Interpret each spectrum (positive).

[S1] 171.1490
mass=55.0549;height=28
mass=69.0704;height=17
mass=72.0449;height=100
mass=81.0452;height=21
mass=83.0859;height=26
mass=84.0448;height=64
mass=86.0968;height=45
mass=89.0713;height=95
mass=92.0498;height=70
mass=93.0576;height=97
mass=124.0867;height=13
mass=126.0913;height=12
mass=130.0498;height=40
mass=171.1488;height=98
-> Ion C9H19N2O+, likely [M+H]+ of C9H18N2O; structure open. Estimated probability 0.87. Elutes at 5.5 min.
Structure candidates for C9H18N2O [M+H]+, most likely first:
3-Cyclohexyl-1,1-dimethylurea, CN(C)C(=O)NC1CCCCC1 (0.35)
not listed (0.65)
Fragment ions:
171.1488 C9H19N2O+ (precursor)
126.0913 C7H12NO+ (C2H7N lost)
93.0576 C6H7N+•
92.0498 C6H6N+ (C3H13NO lost)
89.0713 C3H9N2O+ (C6H10 lost)
86.0968 C5H12N+ (C4H7NO lost)
84.0448 C4H6NO+ (C5H13N lost)
83.0859 C6H11+ (C3H8N2O lost)
81.0452 C4H5N2+ (C5H14O lost)
72.0449 C3H6NO+ (C6H13N lost)
69.0704 C5H9+ (C4H10N2O lost)
55.0549 C4H7+ (C5H12N2O lost)

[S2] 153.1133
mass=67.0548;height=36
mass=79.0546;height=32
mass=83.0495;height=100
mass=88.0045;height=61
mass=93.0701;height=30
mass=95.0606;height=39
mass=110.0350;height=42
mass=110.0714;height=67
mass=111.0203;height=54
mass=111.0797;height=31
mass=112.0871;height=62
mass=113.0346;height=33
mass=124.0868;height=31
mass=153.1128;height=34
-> The ion is C7H13N4+. Estimated probability 0.98. Elutes at 5.5 min.
Fragment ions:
153.1128 C7H13N4+ (precursor)
124.0868 C6H10N3+ (CH3N lost)
112.0871 C5H10N3+ (C2H3N lost)
110.0714 C5H8N3+ (C2H5N lost)
95.0606 C5H7N2+ (C2H6N2 lost)
67.0548 C5H7+ (C2H6N4 lost)

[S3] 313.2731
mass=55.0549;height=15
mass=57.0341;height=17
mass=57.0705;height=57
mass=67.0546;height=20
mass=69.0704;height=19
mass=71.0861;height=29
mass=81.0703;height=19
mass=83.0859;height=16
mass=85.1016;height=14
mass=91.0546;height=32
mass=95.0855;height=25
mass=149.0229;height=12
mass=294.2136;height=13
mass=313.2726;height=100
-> A weak lead: MG 16:0, C19H38O4, [M+H-H2O]+. Estimated probability 0.60. Elutes at 5.5 min.
Fragment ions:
313.2726 C19H37O3+ (precursor)
95.0855 C7H11+
91.0546 C7H7+
85.1016 C6H13+
83.0859 C6H11+
81.0703 C6H9+
71.0861 C5H11+
69.0704 C5H9+
67.0546 C5H7+
57.0705 C4H9+
57.0341 C3H5O+
55.0549 C4H7+

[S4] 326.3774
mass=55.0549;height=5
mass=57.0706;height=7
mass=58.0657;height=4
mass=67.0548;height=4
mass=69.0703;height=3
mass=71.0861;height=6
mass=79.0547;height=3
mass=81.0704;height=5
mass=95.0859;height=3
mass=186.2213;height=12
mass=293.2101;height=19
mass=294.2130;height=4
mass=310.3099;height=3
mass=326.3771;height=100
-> The ion is C22H48N+. This scan alone may not settle the call. Elutes at 5.5 min.

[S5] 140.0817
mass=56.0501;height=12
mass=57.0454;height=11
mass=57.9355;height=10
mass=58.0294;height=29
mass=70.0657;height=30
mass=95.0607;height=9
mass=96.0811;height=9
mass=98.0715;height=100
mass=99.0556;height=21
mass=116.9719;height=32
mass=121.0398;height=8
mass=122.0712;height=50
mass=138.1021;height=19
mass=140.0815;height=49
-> Ion C6H10N3O+, likely [M+H]+ of C6H9N3O; structure open. Estimated probability 0.85. Elutes at 5.5 min.
Fragment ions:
140.0815 C6H10N3O+ (precursor)
122.0712 C6H8N3+ (H2O lost)
99.0556 C4H7N2O+ (C2H3N lost)
98.0715 C4H8N3+ (C2H2O lost)
95.0607 C5H7N2+ (CH3NO lost)
70.0657 C4H8N+ (C2H2N2O lost)
58.0294 C2H4NO+ (C4H6N2 lost)
57.0454 C2H5N2+ (C4H5NO lost)
56.0501 C3H6N+ (C3H4N2O lost)

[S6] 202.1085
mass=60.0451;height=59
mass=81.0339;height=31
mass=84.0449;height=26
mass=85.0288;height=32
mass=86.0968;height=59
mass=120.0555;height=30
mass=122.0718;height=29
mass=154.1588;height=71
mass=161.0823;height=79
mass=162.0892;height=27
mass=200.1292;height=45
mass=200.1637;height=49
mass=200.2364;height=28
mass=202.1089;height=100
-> Tentative composition C10H12N5+. This scan alone may not settle the call. Elutes at 5.5 min.

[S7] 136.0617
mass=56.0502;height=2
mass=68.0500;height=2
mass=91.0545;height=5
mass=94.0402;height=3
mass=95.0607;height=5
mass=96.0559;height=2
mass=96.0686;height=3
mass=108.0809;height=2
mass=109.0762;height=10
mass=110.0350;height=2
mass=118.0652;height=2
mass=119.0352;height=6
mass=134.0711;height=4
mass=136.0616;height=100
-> The ion is C5H6N5+. Elutes at 5.5 min.

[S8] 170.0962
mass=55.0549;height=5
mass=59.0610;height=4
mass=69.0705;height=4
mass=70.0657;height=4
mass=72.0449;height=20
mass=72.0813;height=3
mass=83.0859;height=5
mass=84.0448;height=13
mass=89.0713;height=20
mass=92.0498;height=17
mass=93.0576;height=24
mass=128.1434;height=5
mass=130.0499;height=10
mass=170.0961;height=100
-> The ion is C12H12N+. Elutes at 5.5 min.

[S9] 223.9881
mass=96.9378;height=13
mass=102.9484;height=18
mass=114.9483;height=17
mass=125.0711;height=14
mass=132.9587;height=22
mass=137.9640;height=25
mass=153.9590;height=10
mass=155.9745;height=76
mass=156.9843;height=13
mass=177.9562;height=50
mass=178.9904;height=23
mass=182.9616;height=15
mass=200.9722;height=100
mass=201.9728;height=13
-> Reads as inorganic or metal-containing ion. Estimated probability 0.80. Elutes at 5.5 min.

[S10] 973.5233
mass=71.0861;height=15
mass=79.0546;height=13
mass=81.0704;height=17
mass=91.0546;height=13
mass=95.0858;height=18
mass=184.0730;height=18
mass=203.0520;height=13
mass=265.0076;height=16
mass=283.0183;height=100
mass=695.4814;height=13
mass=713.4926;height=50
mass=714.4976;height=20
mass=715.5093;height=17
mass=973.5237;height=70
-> [M+Na]+ of C47H83O17P; a weak lead is CCCCCCCCCCCCCCCCCC(=O)OCC(COP(=O)(O)OC1C(O)C(O)C(O)C(O)C1O)OC(=O)CCCC=CCC1C2CC(OO2)C1C=CC(CCCCC)OO or something close to it. Estimated probability 0.58. Elutes at 5.6 min.
Structure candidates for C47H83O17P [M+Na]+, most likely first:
CCCCCCCCCCCCCCCCCC(=O)OCC(COP(=O)(O)OC1C(O)C(O)C(O)C(O)C1O)OC(=O)CCCC=CCC1C2CC(OO2)C1C=CC(CCCCC)OO (0.42)
CCC=CCC(O)C=CC1OC(O)CC(O)C1CC=CCCCC(=O)OC(COC(=O)CCCCCCCCCCCCCCCCC)COP(=O)(O)OC1C(O)C(O)C(O)C(O)C1O (0.06)
not listed (0.52)
Fragment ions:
973.5237 C47H83NaO17P+ (precursor)
715.5093 C43H72O6P+
713.4926 C41H71NaO6P+
283.0183 C6H13NaO9P+
203.0520 C6H12NaO6+
184.0730 C9H12O4+•
95.0858 C7H11+
91.0546 C7H7+
81.0704 C6H9+
79.0546 C6H7+
71.0861 C5H11+

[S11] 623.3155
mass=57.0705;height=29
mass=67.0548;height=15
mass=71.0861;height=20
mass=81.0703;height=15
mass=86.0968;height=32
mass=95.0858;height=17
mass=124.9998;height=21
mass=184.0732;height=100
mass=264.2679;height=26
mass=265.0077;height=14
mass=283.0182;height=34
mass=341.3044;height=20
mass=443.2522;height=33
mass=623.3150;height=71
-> Precursor loses C6H12O6 to 443.2522. Fragments with one fitting formula: 95.0858 C7H11+, 86.0968 C5H12N+, 81.0703 C6H9+, 71.0861 C5H11+, 67.0548 C5H7+, 57.0705 C4H9+. Formula: undetermined. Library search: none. Elutes at 5.6 min.

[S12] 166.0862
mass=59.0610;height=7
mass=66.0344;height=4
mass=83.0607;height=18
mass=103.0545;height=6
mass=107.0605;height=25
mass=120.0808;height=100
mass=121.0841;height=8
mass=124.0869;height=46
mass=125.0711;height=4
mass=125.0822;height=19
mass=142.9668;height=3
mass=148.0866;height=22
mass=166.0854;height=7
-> [M+H]+ of C9H11NO2, probably Phenylalanine, NC(Cc1ccccc1)C(=O)O. Elutes at 5.6 min.

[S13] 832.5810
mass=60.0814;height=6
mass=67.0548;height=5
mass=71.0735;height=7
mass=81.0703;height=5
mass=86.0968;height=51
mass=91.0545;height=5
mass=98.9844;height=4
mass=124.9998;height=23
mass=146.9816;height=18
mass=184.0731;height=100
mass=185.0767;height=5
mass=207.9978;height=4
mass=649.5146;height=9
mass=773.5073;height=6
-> Tentative composition C46H84NNaO8P+. Class: Glycerophospholipids. Estimated probability 0.57. Elutes at 5.6 min.
Fragment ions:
773.5073 C43H75NaO8P+ (C3H9N lost)
207.9978 C3H8NNaO6P+
146.9816 C2H5NaO4P+
91.0545 C7H7+
86.0968 C5H12N+
81.0703 C6H9+
67.0548 C5H7+
60.0814 C3H10N+

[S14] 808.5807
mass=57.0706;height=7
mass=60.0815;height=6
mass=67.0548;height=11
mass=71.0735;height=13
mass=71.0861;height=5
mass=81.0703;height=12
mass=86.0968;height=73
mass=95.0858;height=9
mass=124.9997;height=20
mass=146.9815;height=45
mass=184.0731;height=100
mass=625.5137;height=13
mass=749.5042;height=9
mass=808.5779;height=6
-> Tentative composition C44H84NNaO8P+. Class: Glycerophospholipids. Estimated probability 0.52. Elutes at 5.6 min.
Fragment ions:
808.5779 C44H84NNaO8P+ (precursor)
146.9815 C2H5NaO4P+
95.0858 C7H11+
86.0968 C5H12N+
81.0703 C6H9+
71.0861 C5H11+
67.0548 C5H7+
60.0815 C3H10N+
57.0706 C4H9+

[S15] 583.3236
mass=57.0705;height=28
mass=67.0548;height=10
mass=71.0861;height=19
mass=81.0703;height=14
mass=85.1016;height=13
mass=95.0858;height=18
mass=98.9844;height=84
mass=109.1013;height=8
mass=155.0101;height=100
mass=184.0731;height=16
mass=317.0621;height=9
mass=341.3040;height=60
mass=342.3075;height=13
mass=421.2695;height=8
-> Likely the lipid LPI 18:0 (C27H53O12P, [M+H-H2O]+). Estimated probability 0.72. Elutes at 5.6 min.
Fragment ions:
184.0731 C9H12O4+•
155.0101 C3H8O5P+
109.1013 C8H13+
98.9844 H4O4P+
95.0858 C7H11+
85.1016 C6H13+
81.0703 C6H9+
71.0861 C5H11+
67.0548 C5H7+
57.0705 C4H9+

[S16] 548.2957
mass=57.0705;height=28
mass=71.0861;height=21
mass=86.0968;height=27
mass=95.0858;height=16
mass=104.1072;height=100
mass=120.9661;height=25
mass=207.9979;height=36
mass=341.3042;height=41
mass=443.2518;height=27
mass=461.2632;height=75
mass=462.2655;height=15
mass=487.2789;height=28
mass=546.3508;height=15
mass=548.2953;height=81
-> Likely the lipid LPS 18:0 (C24H48NO9P, [M+Na]+). Estimated probability 0.84. Elutes at 5.6 min.
Fragment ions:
548.2953 C24H48NNaO9P+ (precursor)
487.2789 C23H45NaO7P+ (CH3NO2 lost)
341.3042 C21H41O3+
207.9979 C3H8NNaO6P+
104.1072 C5H14NO+
95.0858 C7H11+
86.0968 C5H12N+
71.0861 C5H11+
57.0705 C4H9+

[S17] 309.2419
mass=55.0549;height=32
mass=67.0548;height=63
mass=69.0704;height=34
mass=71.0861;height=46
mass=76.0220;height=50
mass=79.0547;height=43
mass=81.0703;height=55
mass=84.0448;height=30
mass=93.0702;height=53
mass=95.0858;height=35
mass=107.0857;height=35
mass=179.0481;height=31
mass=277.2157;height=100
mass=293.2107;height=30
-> A weak lead: FA 18:3;O methyl ester, C19H32O3, [M+H]+. Estimated probability 0.61. Elutes at 5.6 min.
Fragment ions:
293.2107 C18H29O3+ (CH4 lost)
277.2157 C18H29O2+ (CH4O lost)
107.0857 C8H11+
95.0858 C7H11+
93.0702 C7H9+
81.0703 C6H9+
79.0547 C6H7+
71.0861 C5H11+
69.0704 C5H9+
67.0548 C5H7+
55.0549 C4H7+

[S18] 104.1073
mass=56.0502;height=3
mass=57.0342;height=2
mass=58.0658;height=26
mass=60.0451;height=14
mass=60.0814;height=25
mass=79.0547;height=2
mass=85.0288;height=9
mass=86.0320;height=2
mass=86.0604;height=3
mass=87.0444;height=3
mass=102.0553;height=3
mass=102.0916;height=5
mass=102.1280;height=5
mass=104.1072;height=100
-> Tentative composition C5H14NO+. May be an in-source fragment. Estimated probability 0.83. Elutes at 5.6 min.
Fragment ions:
104.1072 C5H14NO+ (precursor)
60.0814 C3H10N+ (C2H4O lost)
60.0451 C2H6NO+ (C3H8 lost)
58.0658 C3H8N+ (C2H6O lost)
57.0342 C3H5O+ (C2H9N lost)
56.0502 C3H6N+ (C2H8O lost)

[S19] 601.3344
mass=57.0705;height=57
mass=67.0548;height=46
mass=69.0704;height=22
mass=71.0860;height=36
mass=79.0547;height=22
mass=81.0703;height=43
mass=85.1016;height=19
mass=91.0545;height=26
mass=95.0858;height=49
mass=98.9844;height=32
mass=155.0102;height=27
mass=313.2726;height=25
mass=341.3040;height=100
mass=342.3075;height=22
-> The ion is C27H54O12P+. Class: Glycerophospholipids. Estimated probability 0.95. Elutes at 5.6 min.
Fragment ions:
155.0102 C3H8O5P+
98.9844 H4O4P+
95.0858 C7H11+
91.0545 C7H7+
85.1016 C6H13+
81.0703 C6H9+
79.0547 C6H7+
71.0860 C5H11+
69.0704 C5H9+
67.0548 C5H7+
57.0705 C4H9+

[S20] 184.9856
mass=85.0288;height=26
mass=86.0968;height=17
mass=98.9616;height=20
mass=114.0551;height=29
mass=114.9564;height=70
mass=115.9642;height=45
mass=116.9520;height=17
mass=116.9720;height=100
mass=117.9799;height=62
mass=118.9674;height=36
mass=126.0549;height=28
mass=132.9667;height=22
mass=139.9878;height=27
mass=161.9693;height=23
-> Reads as inorganic or metal-containing ion. Estimated probability 0.80. Elutes at 5.6 min.

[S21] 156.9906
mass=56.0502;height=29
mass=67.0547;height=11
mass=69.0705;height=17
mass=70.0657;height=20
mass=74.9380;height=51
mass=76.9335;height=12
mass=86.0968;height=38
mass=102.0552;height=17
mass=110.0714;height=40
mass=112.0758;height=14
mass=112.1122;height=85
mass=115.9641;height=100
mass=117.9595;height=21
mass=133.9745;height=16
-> Reads as inorganic or metal-containing ion. This scan alone may not settle the call. Estimated probability 0.78. Elutes at 5.6 min.

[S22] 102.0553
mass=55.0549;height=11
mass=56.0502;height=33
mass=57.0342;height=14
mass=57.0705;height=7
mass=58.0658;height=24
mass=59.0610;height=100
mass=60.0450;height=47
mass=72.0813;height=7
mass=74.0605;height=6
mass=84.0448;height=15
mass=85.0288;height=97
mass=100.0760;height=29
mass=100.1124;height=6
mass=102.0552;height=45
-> Ion C4H8NO2+, likely [M+H]+ of C4H7NO2; structure open. Estimated probability 0.72. Elutes at 5.6 min.
Structure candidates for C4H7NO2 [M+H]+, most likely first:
Acetoacetamide, CC(=O)CC(N)=O (0.36)
not listed (0.64)
Fragment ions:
102.0552 C4H8NO2+ (precursor)
85.0288 C4H5O2+ (NH3 lost)
84.0448 C4H6NO+ (H2O lost)
74.0605 C3H8NO+ (CO lost)
60.0450 C2H6NO+ (C2H2O lost)
58.0658 C3H8N+ (CO2 lost)
57.0342 C3H5O+ (CH3NO lost)
56.0502 C3H6N+ (CH2O2 lost)

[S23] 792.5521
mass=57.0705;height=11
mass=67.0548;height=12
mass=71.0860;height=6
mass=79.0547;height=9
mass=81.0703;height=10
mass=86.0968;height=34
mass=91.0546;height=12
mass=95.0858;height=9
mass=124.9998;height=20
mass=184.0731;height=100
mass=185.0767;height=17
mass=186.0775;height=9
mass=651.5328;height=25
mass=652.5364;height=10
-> Tentative composition C45H79NO8P+. Class: Glycerophospholipids. Estimated probability 0.85. Elutes at 5.7 min.
Fragment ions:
184.0731 C5H15NO4P+
124.9998 C2H6O4P+
95.0858 C7H11+
91.0546 C7H7+
86.0968 C5H12N+
81.0703 C6H9+
79.0547 C6H7+
71.0860 C5H11+
67.0548 C5H7+
57.0705 C4H9+

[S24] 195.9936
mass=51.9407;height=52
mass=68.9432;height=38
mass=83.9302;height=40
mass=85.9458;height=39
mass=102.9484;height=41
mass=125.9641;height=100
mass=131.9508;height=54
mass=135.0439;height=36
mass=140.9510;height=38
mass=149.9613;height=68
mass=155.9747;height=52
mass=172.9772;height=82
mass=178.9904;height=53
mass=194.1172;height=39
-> Reads as inorganic or metal-containing ion. Estimated probability 0.80. Elutes at 5.7 min.

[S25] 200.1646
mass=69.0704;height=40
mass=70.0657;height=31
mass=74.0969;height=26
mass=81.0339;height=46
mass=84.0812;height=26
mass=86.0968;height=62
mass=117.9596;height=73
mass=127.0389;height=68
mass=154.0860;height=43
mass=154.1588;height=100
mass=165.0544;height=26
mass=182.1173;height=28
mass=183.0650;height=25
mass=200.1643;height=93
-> Ion C11H22NO2+, likely [M+H]+ of C11H21NO2; structure open. Estimated probability 0.87. Elutes at 5.7 min.
Fragment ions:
200.1643 C11H22NO2+ (precursor)
154.1588 C10H20N+ (CH2O2 lost)
86.0968 C5H12N+ (C6H10O2 lost)
84.0812 C5H10N+ (C6H12O2 lost)
81.0339 C5H5O+ (C6H17NO lost)
74.0969 C4H12N+ (C7H10O2 lost)
70.0657 C4H8N+ (C7H14O2 lost)
69.0704 C5H9+ (C6H13NO2 lost)

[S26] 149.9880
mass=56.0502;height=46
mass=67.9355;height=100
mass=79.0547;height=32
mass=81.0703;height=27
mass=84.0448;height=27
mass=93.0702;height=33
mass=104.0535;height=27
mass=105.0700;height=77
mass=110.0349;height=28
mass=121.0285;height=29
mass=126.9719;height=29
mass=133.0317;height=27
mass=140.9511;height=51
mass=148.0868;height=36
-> Formula: undetermined. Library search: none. Elutes at 5.7 min.

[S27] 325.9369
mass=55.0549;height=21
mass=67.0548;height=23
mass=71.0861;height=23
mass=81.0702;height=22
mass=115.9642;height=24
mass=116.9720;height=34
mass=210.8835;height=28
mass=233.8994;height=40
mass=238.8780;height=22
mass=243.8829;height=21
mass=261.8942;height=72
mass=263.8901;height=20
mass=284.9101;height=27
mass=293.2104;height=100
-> Reads as inorganic or metal-containing ion. This scan alone may not settle the call. Estimated probability 0.78. Elutes at 5.7 min.

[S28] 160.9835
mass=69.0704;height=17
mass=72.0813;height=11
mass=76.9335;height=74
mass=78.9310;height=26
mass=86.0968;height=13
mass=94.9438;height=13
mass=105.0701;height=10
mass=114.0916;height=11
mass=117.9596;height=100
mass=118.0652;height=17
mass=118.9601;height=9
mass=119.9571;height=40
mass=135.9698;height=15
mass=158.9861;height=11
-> Formula: undetermined. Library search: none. Elutes at 5.7 min.

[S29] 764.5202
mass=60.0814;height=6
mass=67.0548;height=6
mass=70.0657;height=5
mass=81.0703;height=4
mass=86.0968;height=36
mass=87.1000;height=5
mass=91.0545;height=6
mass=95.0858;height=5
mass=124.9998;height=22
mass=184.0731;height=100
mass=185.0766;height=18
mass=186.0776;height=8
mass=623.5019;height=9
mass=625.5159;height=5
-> Tentative composition C43H75NO8P+. Estimated probability 0.76. Elutes at 5.7 min.
Fragment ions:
184.0731 C5H15NO4P+
124.9998 C2H6O4P+
95.0858 C7H11+
91.0545 C7H7+
86.0968 C5H12N+
81.0703 C6H9+
70.0657 C4H8N+
67.0548 C5H7+
60.0814 C3H10N+

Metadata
Sample origin: Mus musculus
Acquired on: Q Exactive Plus
Study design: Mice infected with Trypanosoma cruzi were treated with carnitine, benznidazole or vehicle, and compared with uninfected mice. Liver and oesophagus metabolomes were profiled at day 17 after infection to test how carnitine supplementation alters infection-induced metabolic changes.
Treatment: infected, benznidazole
Time: 17 days after infection
Method: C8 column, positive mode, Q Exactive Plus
Strain: C3H/HeJ
Material: oesophagus
Health: acute Chagas disease
Project: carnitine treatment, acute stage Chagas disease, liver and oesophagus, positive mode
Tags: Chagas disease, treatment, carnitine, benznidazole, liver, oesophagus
